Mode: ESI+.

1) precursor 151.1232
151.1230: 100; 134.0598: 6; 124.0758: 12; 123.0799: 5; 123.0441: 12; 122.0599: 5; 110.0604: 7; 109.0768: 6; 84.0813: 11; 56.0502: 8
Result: Losses from the precursor: C3H6 to 109.0768. Best ion formula, uncertain: C9H15N2+. A better scan would help confirm this. It comes off at 0.8 min.

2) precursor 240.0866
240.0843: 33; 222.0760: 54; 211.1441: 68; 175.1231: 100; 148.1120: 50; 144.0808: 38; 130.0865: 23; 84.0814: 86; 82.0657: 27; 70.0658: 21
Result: Losses from the precursor: H2O to 222.0760. Best ion formula, uncertain: C11H14NO5+. Confidence 0.53. It comes off at 0.8 min.

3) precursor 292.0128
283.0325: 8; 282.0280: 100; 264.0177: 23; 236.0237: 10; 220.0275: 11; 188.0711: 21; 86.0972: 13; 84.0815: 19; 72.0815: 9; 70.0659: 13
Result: Losses from the precursor: CO to 264.0177. Small ions: 86.0972 C5H12N+, 84.0815 C5H10N+, 72.0815 C4H10N+, 70.0659 C4H8N+. Possible markers: 84.0815 (lysine or pipecolate immonium). No formula scored well. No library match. It comes off at 1.4 min.

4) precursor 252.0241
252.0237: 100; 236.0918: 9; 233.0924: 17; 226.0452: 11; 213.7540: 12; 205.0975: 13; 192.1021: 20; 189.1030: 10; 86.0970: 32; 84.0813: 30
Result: No formula scored well. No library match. It comes off at 1.5 min.

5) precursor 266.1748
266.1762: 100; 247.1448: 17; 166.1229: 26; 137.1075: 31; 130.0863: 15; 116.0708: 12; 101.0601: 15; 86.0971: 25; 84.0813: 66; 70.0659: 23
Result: Likely formula C15H23NO3 ([M+H]+, ion C15H24NO3+). Confidence 0.80. It comes off at 2.3 min.

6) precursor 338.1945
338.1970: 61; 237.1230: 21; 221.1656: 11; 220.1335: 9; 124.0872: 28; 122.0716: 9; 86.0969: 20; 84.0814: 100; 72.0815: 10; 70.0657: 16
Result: Small ions: 124.0872 C6H10N3+, 86.0969 C5H12N+, 84.0814 C5H10N+, 72.0815 C4H10N+, 70.0657 C4H8N+. Possible markers: 86.0969 (leucine or isoleucine immonium), 84.0814 (lysine or pipecolate immonium), 70.0657 (proline immonium). No formula scored well. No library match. It comes off at 2.5 min.

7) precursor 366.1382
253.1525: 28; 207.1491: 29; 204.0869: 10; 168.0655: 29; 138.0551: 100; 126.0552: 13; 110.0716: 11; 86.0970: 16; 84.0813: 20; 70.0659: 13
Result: Losses from the precursor: C6H10O5 to 204.0869. Likely formula C14H23NO10 ([M+H]+, ion C14H24NO10+). Confidence 0.72. It comes off at 2.9 min.
Possible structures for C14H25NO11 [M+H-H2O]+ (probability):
- Glycan Lacto-N-biose, CC(=O)NC1C(O)OC(CO)C(O)C1OC1OC(CO)C(O)C(O)C1O: 7%
- beta-GlcpNAc-(1->6)-Galp, CC(=O)NC1C(OCC2OC(O)C(O)C(O)C2O)OC(CO)C(O)C1O: 5%
- something else: 88%

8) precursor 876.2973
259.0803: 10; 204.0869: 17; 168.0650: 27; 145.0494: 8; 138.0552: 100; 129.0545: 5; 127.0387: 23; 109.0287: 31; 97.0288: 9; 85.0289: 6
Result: Best ion formula, uncertain: C34H54NO25+. Confidence 0.58. It comes off at 2.9 min.

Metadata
Sample origin: Rattus norvegicus
Instrument: Q Exactive
Run details: time: time point 1; method: C18 reverse phase, positive mode, Q Exactive; material: feces; treatment: prebiotic diet (GOS and polydextrose); extract: methanol-water methanol-water (1:1); strain: Sprague Dawley; latitude and longitude as deposited: 42.06 N, 87.67 W
Title: ONR Primary - Stool and Plasma
